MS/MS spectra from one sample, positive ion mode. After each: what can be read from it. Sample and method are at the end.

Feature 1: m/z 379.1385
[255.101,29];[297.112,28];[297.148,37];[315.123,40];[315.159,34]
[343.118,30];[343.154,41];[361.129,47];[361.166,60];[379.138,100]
Ion formula C19H23O8+; adduct and structure open. Estimated probability 0.98. Eluted at 274 s.
Assigned peaks: 379.138 C19H23O8+ (precursor); 361.129 C19H21O7+ (loss of H2O); 343.118 C19H19O6+ (loss of 2 H2O); 315.123 C18H19O5+ (loss of CH2O2 + H2O); 297.112 C18H17O4+ (loss of CH6O4); 255.101 C16H15O3+ (loss of C3H8O5)

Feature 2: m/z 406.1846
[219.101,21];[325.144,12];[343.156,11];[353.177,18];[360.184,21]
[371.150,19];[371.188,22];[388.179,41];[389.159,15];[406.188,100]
Ion formula probably C21H28NO7+. Another ion of the same compound would help confirm this. Estimated probability 0.50. Eluted at 337 s.
Assigned peaks: 406.188 C21H28NO7+ (precursor); 389.159 C21H25O7+ (loss of NH3); 371.150 C21H23O6+ (loss of H2O + NH3); 325.144 C20H21O4+ (loss of CH7NO3); 219.101 C13H15O3+ (loss of C8H13NO4)

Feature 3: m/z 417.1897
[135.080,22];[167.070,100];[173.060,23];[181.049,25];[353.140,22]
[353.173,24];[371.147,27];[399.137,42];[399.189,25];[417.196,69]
Ion formula probably C23H29O7+. Estimated probability 0.84. Eluted at 339 s.
Assigned peaks: 417.196 C23H29O7+ (precursor); 353.140 C21H21O5+ (loss of C2H8O2); 181.049 C9H9O4+; 173.060 C11H9O2+; 167.070 C9H11O3+

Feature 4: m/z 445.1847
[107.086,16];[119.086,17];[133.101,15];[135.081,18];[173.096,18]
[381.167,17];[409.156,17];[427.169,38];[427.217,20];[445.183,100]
Low-mass fragments fit 119.086 C9H11+, 107.086 C8H11+. No formula scored well. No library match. Eluted at 386 s.

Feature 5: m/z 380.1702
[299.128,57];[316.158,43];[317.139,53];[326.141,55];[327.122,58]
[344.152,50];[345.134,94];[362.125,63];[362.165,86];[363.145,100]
Neutral losses: NH3 to 363.145, H2O + NH3 to 345.134, 3 H2O to 326.141. No formula scored well. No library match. Eluted at 257 s.

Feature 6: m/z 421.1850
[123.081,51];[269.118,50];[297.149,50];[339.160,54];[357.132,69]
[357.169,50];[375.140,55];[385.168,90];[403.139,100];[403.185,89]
C22H29O8+; most likely C22H28O8 as [M+H]+. No structure assigned. Estimated probability 0.83. Eluted at 297 s.
Assigned peaks: 357.169 C21H25O5+ (loss of CH2O2 + H2O); 339.160 C21H23O4+ (loss of CH6O4); 297.149 C19H21O3+ (loss of C3H8O5); 269.118 C17H17O3+ (loss of C5H12O5); 123.081 C8H11O+

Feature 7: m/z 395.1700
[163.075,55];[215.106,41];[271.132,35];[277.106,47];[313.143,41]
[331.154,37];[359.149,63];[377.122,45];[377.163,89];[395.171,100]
C20H27O8+; most likely C20H26O8 as [M+H]+. No structure assigned. Estimated probability 0.80. Eluted at 263 s.
Possible structures for C20H26O8 [M+H]+ (probability): Glaucarubolone, CC1=CC(=O)C(O)C2(C)C1CC1OC(=O)C(O)C3C(C)C(O)C4(O)OCC13C42, p=0.29; CC1=CC(=O)C(O)C2(C)C1C(O)C1OC(=O)CC3C(C)C(O)C4(O)OCC31C42, p=0.04; not listed, p=0.67
Assigned peaks: 395.171 C20H27O8+ (precursor); 359.149 C20H23O6+ (loss of 2 H2O); 331.154 C19H23O5+ (loss of CH2O2 + H2O); 313.143 C19H21O4+ (loss of CH6O4); 215.106 C14H15O2+ (loss of C6H12O6); 163.075 C10H11O2+

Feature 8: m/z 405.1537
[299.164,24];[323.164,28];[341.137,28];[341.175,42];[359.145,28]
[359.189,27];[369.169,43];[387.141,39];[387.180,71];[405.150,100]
No formula scored well. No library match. Eluted at 361 s.

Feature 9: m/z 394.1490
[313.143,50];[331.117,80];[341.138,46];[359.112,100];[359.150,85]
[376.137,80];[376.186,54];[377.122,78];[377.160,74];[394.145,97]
Neutral losses: H2O + NH3 to 359.112. No formula scored well. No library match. Eluted at 273 s.

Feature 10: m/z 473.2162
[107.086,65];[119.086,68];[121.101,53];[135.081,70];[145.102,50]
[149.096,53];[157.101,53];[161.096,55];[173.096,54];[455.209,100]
Ion formula C26H33O8+; adduct and structure open. Estimated probability 0.99. Eluted at 395 s.
Possible structures for C26H32O8 [M+H]+ (probability): Terretonin A, C=C1CC2C3(C)CCC(=O)C(C)(C)C3=C(O)C(=O)C2(C)C2C(=O)OC(C)(C(=O)OC)C(=O)C12C, p=0.25; not listed, p=0.75
Assigned peaks: 173.096 C12H13O+; 157.101 C12H13+; 149.096 C10H13O+; 145.102 C11H13+; 121.101 C9H13+; 119.086 C9H11+; 107.086 C8H11+

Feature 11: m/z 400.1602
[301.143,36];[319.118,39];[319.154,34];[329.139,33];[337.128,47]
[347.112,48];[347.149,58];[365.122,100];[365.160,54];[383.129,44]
C18H26NO9+; most likely C18H22O9 as [M+NH4]+. No structure assigned. Estimated probability 0.97. Eluted at 253 s.
Assigned peaks: 347.112 C18H19O7+ (loss of 2 H2O + NH3); 337.128 C17H21O7+ (loss of CH5NO2); 319.118 C17H19O6+ (loss of CH7NO3)

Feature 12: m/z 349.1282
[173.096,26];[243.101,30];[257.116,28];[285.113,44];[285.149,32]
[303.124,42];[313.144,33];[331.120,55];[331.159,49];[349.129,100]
C18H21O7+; most likely C18H20O7 as [M+H]+. No structure assigned. Estimated probability 0.77. Eluted at 264 s.
Assigned peaks: 349.129 C18H21O7+ (precursor); 303.124 C17H19O5+ (loss of CH2O2); 285.113 C17H17O4+ (loss of CH2O2 + H2O); 243.101 C15H15O3+ (loss of C3H6O4); 173.096 C12H13O+ (loss of C6H8O6)

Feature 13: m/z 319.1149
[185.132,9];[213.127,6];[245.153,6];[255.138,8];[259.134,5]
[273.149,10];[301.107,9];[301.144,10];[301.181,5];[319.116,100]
Ion formula probably C15H20NaO6+. Estimated probability 0.84. Eluted at 354 s.
Possible structures for C15H20O6 [M+Na]+ (probability): Deoxynivalenol, CC1=CC2OC3C(O)CC(C)(C34CO4)C2(CO)C(O)C1=O, p=0.17; not listed, p=0.83

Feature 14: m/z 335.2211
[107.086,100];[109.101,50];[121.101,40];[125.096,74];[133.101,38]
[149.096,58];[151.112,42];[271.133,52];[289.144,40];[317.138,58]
C20H31O4+; most likely C20H30O4 as [M+H]+. No structure assigned. Estimated probability 0.84. Eluted at 378 s.
Assigned peaks: 151.112 C10H15O+ (loss of C10H16O3); 149.096 C10H13O+ (loss of C10H18O3); 125.096 C8H13O+; 121.101 C9H13+; 109.101 C8H13+; 107.086 C8H11+

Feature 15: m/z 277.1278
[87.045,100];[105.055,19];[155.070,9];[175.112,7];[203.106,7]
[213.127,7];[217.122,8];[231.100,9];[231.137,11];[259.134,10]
C12H21O7+; most likely C12H20O7 as [M+H]+. No structure assigned. Estimated probability 0.89. Eluted at 313 s.
Possible structures (probability): 3R-[3R-(3R-Hydroxybutyryloxy)-butyryloxy)buteric acid, CC(O)CC(=O)OC(C)CC(=O)OC(C)CC(=O)O as [M+H]+, p=0.43; CC(O)CC(=O)OCC(O)C(O)COC(=O)CC(C)O as [M+H-H2O]+, p=0.04; not listed, p=0.53
Assigned peaks: 155.070 C8H11O3+ (loss of C4H10O4); 105.055 C4H9O3+ (loss of C8H12O4); 87.045 C4H7O2+ (loss of C8H14O5)

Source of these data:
Source given for the study: environmental samples
Instrument: Q Exactive
Preparation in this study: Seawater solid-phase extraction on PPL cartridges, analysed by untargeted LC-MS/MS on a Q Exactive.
Study design: Coastal seawater samples from Algoa Bay, South Africa, collected in 2019, were extracted and profiled by untargeted LC-MS/MS to characterise dissolved organic matter. Runs include DOM samples, Green and Salty sample groups, blanks and pooled QCs.
Sample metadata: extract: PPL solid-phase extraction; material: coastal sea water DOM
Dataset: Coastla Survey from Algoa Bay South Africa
